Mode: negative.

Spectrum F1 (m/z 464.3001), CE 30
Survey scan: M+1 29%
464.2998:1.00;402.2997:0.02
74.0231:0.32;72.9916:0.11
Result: [M-H]- of C26H43NO6; best candidate, uncertain: glycocholic acid, CC(CCC(=O)NCC(=O)O)C1CCC2C3C(O)CC4CC(O)CCC4(C)C3CC(O)C12C. Likely class: Steroids and steroid derivatives. Observed at 397 s.
Structure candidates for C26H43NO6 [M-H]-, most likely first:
  glycocholic acid, CC(CCC(=O)NCC(=O)O)C1CCC2C3C(O)CC4CC(O)CCC4(C)C3CC(O)C12C: 0.60
  glycohyocholic acid, CC(CCC(=O)NCC(=O)O)C1CCC2C3C(O)C(O)C4CC(O)CCC4(C)C3CCC12C: 0.04
  other: 0.36
Peak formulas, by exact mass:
  72.9916: C2HO3-
  74.0231: C2H4NO2-
  402.2997: C25H40NO3-
  464.2998: C26H42NO6- precursor

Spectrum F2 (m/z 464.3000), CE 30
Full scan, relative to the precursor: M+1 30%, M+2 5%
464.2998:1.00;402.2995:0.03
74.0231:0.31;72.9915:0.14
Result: [M-H]- of C26H43NO6; best candidate, uncertain: glycocholic acid, CC(CCC(=O)NCC(=O)O)C1CCC2C3C(O)CC4CC(O)CCC4(C)C3CC(O)C12C. Likely class: Steroids and steroid derivatives. Observed at 410 s.
Structure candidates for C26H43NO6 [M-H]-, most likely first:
  glycocholic acid, CC(CCC(=O)NCC(=O)O)C1CCC2C3C(O)CC4CC(O)CCC4(C)C3CC(O)C12C: 0.60
  glycohyocholic acid, CC(CCC(=O)NCC(=O)O)C1CCC2C3C(O)C(O)C4CC(O)CCC4(C)C3CCC12C: 0.04
  other: 0.36
Peak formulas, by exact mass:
  72.9915: C2HO3-
  74.0231: C2H4NO2-
  402.2995: C25H40NO3-
  464.2998: C26H42NO6- precursor

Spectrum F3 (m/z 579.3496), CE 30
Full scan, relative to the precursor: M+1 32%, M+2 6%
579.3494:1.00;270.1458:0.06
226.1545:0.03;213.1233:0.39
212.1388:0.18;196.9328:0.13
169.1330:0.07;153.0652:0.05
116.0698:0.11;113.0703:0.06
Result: [M-H]- of C28H48N6O7; a weak lead is CC(C)CC(NC(=O)C(NC(=O)C1CCCN1)C(C)C)C(=O)NCC(=O)N1CCCC1C(=O)NC(C(=O)O)C(C)C or something close to it. Likely class: Polypeptides. Observed at 398 s.
Structure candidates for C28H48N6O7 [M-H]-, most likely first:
  CC(C)CC(NC(=O)C(NC(=O)C1CCCN1)C(C)C)C(=O)NCC(=O)N1CCCC1C(=O)NC(C(=O)O)C(C)C: 0.28
  CCC(C)C(NC(=O)C(NC(=O)C1CCCN1)C(C)C)C(=O)NCC(=O)N1CCCC1C(=O)NC(C(=O)O)C(C)C (in silico): 0.03
  other: 0.69
Peak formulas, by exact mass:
  113.0703: C5H9N2O-
  116.0698: C5H10NO2-
  153.0652: C7H9N2O2-
  169.1330: C9H17N2O-
  212.1388: C10H18N3O2-
  213.1233: C10H17N2O3-
  226.1545: C11H20N3O2-
  270.1458: C17H20NO2-
  579.3494: C28H47N6O7- precursor

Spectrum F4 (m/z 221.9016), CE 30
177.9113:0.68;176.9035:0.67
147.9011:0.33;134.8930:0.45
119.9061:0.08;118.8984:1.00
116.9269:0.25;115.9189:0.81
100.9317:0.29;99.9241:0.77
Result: Likely inorganic or metal-containing ion. Observed at 409 s.

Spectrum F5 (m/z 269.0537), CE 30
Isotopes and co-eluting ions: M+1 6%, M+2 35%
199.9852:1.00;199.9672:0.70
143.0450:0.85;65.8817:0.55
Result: Likely inorganic or metal-containing ion. Observed at 422 s.

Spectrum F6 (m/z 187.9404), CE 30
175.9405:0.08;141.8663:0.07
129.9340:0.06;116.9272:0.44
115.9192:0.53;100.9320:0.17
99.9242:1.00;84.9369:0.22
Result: Likely inorganic or metal-containing ion. Observed at 405 s.

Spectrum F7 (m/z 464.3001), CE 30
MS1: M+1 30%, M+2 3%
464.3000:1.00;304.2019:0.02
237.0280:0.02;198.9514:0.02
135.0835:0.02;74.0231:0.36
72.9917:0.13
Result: Ion C26H42NO6-, likely [M-H]- of C26H43NO6; structure open. Likely class: Steroids and steroid derivatives. This scan alone may not settle the call. Observed at 407 s.
Structure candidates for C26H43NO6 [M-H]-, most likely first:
  CC(CCC(=O)NCC(=O)O)C1CCC2C3CC(O)C4C(O)CCCC4(C)C3CC(O)C12C: 0.18
  CC(CCC(=O)NCC(=O)O)C1CCC2C3C(O)CC4CC(O)CCC4(C)C3CC(C)C12O: 0.07
  CC(CCC(=O)NCC(=O)O)C1CCC2C3CC(O)C4CC(O)CCC4(C)C3CC(O)C12C: 0.07
  glycohyocholic acid, CC(CCC(=O)NCC(=O)O)C1CCC2C3C(O)C(O)C4CC(O)CCC4(C)C3CCC12C: 0.06
  CC12CCC3C(CCC4CCC(O)C(O)C43C)C1CCC2C(CO)CCC(=O)NCC(=O)O: 0.05
  other: 0.57
Peak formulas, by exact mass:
  72.9917: C2HO3-
  74.0231: C2H4NO2-
  464.3000: C26H42NO6- precursor

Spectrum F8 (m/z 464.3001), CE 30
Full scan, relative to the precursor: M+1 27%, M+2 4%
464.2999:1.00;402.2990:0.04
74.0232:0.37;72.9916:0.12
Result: [M-H]- of C26H43NO6; best candidate, uncertain: glycocholic acid, CC(CCC(=O)NCC(=O)O)C1CCC2C3C(O)CC4CC(O)CCC4(C)C3CC(O)C12C. Likely class: Steroids and steroid derivatives. Observed at 403 s.
Structure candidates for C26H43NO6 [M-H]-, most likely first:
  glycocholic acid, CC(CCC(=O)NCC(=O)O)C1CCC2C3C(O)CC4CC(O)CCC4(C)C3CC(O)C12C: 0.60
  glycohyocholic acid, CC(CCC(=O)NCC(=O)O)C1CCC2C3C(O)C(O)C4CC(O)CCC4(C)C3CCC12C: 0.04
  other: 0.36
Peak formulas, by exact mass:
  72.9916: C2HO3-
  74.0232: C2H4NO2-
  402.2990: C25H40NO3-
  464.2999: C26H42NO6- precursor

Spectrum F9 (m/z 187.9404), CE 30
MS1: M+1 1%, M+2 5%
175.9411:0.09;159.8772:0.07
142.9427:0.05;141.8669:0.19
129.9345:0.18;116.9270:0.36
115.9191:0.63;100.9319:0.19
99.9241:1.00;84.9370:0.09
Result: Likely inorganic or metal-containing ion. Observed at 408 s.

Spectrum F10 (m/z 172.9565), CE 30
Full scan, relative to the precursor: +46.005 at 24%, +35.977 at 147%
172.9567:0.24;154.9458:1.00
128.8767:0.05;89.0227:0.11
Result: Likely inorganic or metal-containing ion. This scan alone may not settle the call. Observed at 433 s.

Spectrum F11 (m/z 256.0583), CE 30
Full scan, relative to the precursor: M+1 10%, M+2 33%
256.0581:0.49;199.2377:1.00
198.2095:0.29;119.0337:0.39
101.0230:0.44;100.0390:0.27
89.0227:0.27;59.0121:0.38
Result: Best ion formula, uncertain: C8H15ClNO6-. Likely class: Organooxygen compounds. Observed at 430 s.
Structure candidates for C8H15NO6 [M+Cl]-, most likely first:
  N-acetylglucosamine, CC(=O)NC1C(O)OC(CO)C(O)C1O: 0.30
  N-Acetyl-D-Mannosamine, CC(=O)NC(C=O)C(O)C(O)C(O)CO: 0.14
  CC(=O)NC(C(O)C=O)C(O)C(O)CO: 0.06
  other: 0.50
Peak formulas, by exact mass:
  59.0121: C2H3O2-
  89.0227: C3H5O3-
  100.0390: C4H6NO2-
  101.0230: C4H5O3-
  119.0337: C4H7O4-
  256.0581: C8H15ClNO6- precursor

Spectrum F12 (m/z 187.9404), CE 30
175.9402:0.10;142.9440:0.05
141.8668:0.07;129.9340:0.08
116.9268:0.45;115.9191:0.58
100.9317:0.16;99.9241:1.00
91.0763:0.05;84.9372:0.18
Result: Likely inorganic or metal-containing ion. Observed at 398 s.

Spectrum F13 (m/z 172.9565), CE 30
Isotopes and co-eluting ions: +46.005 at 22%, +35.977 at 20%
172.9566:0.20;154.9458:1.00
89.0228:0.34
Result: Likely inorganic or metal-containing ion. This scan alone may not settle the call. Observed at 430 s.

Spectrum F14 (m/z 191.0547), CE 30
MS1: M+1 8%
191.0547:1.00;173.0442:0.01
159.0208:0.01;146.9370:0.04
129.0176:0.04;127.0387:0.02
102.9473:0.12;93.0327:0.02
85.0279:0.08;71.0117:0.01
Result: Composition C7H11O6-; not identified further. Observed at 401 s.
Peak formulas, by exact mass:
  71.0117: C3H3O2-
  85.0279: C4H5O2-
  93.0327: C6H5O-
  127.0387: C6H7O3-
  129.0176: C5H5O4-
  173.0442: C7H9O5-
  191.0547: C7H11O6- precursor

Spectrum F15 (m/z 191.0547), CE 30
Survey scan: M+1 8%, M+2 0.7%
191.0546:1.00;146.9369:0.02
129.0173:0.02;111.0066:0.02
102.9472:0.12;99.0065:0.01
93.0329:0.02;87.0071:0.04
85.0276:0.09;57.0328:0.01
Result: Composition C7H11O6-; not identified further. Observed at 398 s.
Peak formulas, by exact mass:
  57.0328: C3H5O-
  85.0276: C4H5O2-
  87.0071: C3H3O3-
  93.0329: C6H5O-
  99.0065: C4H3O3-
  111.0066: C5H3O3-
  129.0173: C5H5O4-
  191.0546: C7H11O6- precursor

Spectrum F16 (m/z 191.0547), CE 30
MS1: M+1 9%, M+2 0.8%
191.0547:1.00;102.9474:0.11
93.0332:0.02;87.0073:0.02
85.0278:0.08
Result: Best ion formula, uncertain: C7H11O6-. Observed at 430 s.
Peak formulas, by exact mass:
  85.0278: C4H5O2-
  87.0073: C3H3O3-
  93.0332: C6H5O-
  191.0547: C7H11O6- precursor

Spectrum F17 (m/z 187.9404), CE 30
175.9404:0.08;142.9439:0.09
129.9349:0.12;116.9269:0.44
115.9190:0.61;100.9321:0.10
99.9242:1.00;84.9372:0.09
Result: Likely inorganic or metal-containing ion. Observed at 402 s.

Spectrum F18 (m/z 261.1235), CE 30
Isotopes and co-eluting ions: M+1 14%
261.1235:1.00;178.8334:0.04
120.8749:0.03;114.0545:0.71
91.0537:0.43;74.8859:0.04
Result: Ion C14H17N2O3-, likely [M-H]- of C14H18N2O3; structure open. Likely class: Carboxylic acids and derivatives. Observed at 421 s.
Structure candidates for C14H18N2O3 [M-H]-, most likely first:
  2-[(3-amino-2-phenylpropanoyl)amino]pent-4-enoic acid, C=CCC(NC(=O)C(CN)c1ccccc1)C(=O)O: 0.05
  1-(2-phenylethylcarbamoyl)pyrrolidine-2-carboxylic acid, O=C(O)C1CCCN1C(=O)NCCc1ccccc1: 0.05
  other: 0.90
Peak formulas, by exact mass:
  91.0537: C7H7-
  114.0545: C5H8NO2-
  261.1235: C14H17N2O3- precursor

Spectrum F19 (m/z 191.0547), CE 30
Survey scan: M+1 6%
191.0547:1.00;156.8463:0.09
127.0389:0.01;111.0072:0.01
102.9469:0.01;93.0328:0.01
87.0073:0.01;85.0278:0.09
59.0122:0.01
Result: [M-H]- of C7H12O6, probably Quinic acid, O=C(O)C1(O)CC(O)C(O)C(O)C1. Observed at 411 s.
Structure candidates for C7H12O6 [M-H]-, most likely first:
  Quinic acid, O=C(O)C1(O)CC(O)C(O)C(O)C1: 0.71
  2,4,5-trihydroxy-6-methyloxane-2-carboxylic acid, CC1OC(O)(C(=O)O)CC(O)C1O: 0.03
  other: 0.26
Peak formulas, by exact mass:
  59.0122: C2H3O2- acetate or sugar cross-ring ion
  85.0278: C4H5O2-
  87.0073: C3H3O3-
  93.0328: C6H5O-
  111.0072: C5H3O3-
  127.0389: C6H7O3-
  191.0547: C7H11O6- precursor

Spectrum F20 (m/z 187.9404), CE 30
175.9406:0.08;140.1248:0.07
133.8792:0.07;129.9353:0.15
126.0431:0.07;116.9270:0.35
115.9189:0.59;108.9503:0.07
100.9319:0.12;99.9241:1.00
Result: Likely inorganic or metal-containing ion. Observed at 417 s.

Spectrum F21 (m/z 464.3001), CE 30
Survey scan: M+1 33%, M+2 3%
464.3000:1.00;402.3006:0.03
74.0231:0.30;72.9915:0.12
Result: [M-H]- of C26H43NO6; best candidate, uncertain: glycocholic acid, CC(CCC(=O)NCC(=O)O)C1CCC2C3C(O)CC4CC(O)CCC4(C)C3CC(O)C12C. Likely class: Steroids and steroid derivatives. Observed at 400 s.
Structure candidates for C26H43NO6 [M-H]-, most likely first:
  glycocholic acid, CC(CCC(=O)NCC(=O)O)C1CCC2C3C(O)CC4CC(O)CCC4(C)C3CC(O)C12C: 0.60
  glycohyocholic acid, CC(CCC(=O)NCC(=O)O)C1CCC2C3C(O)C(O)C4CC(O)CCC4(C)C3CCC12C: 0.04
  other: 0.36
Peak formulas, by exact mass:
  72.9915: C2HO3-
  74.0231: C2H4NO2-
  402.3006: C25H40NO3-
  464.3000: C26H42NO6- precursor

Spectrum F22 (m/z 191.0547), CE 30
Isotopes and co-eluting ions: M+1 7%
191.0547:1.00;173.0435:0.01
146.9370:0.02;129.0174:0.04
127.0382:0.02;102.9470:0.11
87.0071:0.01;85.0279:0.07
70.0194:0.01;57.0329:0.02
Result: Composition C7H11O6-; not identified further. Likely class: Organooxygen compounds. Observed at 404 s.
Peak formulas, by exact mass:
  57.0329: C3H5O-
  85.0279: C4H5O2-
  87.0071: C3H3O3-
  127.0382: C6H7O3-
  129.0174: C5H5O4-
  173.0435: C7H9O5-
  191.0547: C7H11O6- precursor

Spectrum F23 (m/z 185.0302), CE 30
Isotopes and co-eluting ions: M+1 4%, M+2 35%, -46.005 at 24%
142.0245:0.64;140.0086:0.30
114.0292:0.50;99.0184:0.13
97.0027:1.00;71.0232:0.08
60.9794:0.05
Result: Best ion formula, uncertain: C5H5N4O4-. Observed at 410 s.
Peak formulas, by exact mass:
  71.0232: C2H3N2O-
  97.0027: C3HN2O2-
  99.0184: C3H3N2O2-
  114.0292: C3H4N3O2-
  140.0086: C4H2N3O3-
  142.0245: C4H4N3O3-

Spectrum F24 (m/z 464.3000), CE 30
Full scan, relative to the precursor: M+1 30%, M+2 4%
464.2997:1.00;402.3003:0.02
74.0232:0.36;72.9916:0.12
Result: [M-H]- of C26H43NO6; best candidate, uncertain: glycocholic acid, CC(CCC(=O)NCC(=O)O)C1CCC2C3C(O)CC4CC(O)CCC4(C)C3CC(O)C12C. Likely class: Steroids and steroid derivatives. Observed at 414 s.
Structure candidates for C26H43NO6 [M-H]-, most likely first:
  glycocholic acid, CC(CCC(=O)NCC(=O)O)C1CCC2C3C(O)CC4CC(O)CCC4(C)C3CC(O)C12C: 0.60
  glycohyocholic acid, CC(CCC(=O)NCC(=O)O)C1CCC2C3C(O)C(O)C4CC(O)CCC4(C)C3CCC12C: 0.04
  other: 0.36
Peak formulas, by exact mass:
  72.9916: C2HO3-
  74.0232: C2H4NO2-
  402.3003: C25H40NO3-
  464.2997: C26H42NO6- precursor

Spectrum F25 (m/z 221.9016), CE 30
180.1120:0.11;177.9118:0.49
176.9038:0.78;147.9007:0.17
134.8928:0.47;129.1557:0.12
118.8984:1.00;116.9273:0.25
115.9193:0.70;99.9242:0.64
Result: Likely inorganic or metal-containing ion. Observed at 418 s.

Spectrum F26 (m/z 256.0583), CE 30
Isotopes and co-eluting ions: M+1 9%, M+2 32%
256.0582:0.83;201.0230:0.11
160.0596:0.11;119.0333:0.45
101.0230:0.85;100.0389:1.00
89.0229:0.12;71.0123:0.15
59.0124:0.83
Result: [M+Cl]- of C8H15NO6; a weak lead is N-acetylglucosamine, CC(=O)NC1C(O)OC(CO)C(O)C1O or something close to it. Likely class: Organooxygen compounds. Observed at 433 s.
Structure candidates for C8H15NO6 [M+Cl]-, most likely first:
  N-acetylglucosamine, CC(=O)NC1C(O)OC(CO)C(O)C1O: 0.19
  N-Acetyl-D-Mannosamine, CC(=O)NC(C=O)C(O)C(O)C(O)CO: 0.18
  other: 0.63
Peak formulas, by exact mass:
  59.0124: C2H3O2-
  71.0123: C3H3O2-
  89.0229: C3H5O3-
  100.0389: C4H6NO2-
  101.0230: C4H5O3-
  119.0333: C4H7O4-
  160.0596: C6H10NO4-
  256.0582: C8H15ClNO6- precursor

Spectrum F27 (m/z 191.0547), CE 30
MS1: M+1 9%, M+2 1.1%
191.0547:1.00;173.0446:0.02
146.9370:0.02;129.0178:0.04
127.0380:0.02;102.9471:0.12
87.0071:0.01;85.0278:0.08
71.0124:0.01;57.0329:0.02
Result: Composition C7H11O6-; not identified further. Observed at 407 s.
Peak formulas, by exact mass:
  57.0329: C3H5O-
  71.0124: C3H3O2-
  85.0278: C4H5O2-
  87.0071: C3H3O3-
  127.0380: C6H7O3-
  129.0178: C5H5O4-
  173.0446: C7H9O5-
  191.0547: C7H11O6- precursor

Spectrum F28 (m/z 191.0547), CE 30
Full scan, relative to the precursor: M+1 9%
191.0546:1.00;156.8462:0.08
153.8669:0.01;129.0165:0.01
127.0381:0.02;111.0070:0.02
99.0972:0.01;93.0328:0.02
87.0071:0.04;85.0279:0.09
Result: [M-H]- of C7H12O6, probably Quinic acid, O=C(O)C1(O)CC(O)C(O)C(O)C1. Likely class: Organooxygen compounds. Observed at 414 s.
Structure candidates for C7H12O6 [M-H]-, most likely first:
  Quinic acid, O=C(O)C1(O)CC(O)C(O)C(O)C1: 0.70
  2,4,5-trihydroxy-6-methyloxane-2-carboxylic acid, CC1OC(O)(C(=O)O)CC(O)C1O: 0.03
  other: 0.27
Peak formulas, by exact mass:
  85.0279: C4H5O2-
  87.0071: C3H3O3-
  93.0328: C6H5O-
  111.0070: C5H3O3-
  127.0381: C6H7O3-
  191.0546: C7H11O6- precursor

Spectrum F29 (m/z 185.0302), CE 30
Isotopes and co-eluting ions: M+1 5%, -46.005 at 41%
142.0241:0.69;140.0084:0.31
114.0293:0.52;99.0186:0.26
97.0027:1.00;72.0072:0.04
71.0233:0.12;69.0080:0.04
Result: Best ion formula, uncertain: C5H5N4O4-. Observed at 406 s.
Peak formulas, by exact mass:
  69.0080: C2HN2O-
  71.0233: C2H3N2O-
  97.0027: C3HN2O2-
  99.0186: C3H3N2O2-
  114.0293: C3H4N3O2-
  140.0084: C4H2N3O3-
  142.0241: C4H4N3O3-

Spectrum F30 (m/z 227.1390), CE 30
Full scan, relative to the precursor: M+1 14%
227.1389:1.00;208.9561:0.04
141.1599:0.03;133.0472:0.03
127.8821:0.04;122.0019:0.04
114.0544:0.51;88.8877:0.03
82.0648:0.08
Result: Best ion formula, uncertain: C11H19N2O3-. Likely class: Carboxylic acids and derivatives. Observed at 433 s.
Peak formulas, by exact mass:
  82.0648: C5H8N-
  114.0544: C5H8NO2-
  227.1389: C11H19N2O3- precursor

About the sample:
Source: Homo sapiens
MS platform: Thermo Q Exactive Plus Orbitrap
Study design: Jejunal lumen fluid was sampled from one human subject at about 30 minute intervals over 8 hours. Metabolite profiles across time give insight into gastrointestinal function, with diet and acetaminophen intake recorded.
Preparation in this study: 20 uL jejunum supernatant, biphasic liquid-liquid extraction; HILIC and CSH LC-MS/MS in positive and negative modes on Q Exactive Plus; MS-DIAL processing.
Sample metadata: time: time point 17; method: HILIC, negative mode; material: jejunum lumen supernatant; factor: Time point 17
Dataset: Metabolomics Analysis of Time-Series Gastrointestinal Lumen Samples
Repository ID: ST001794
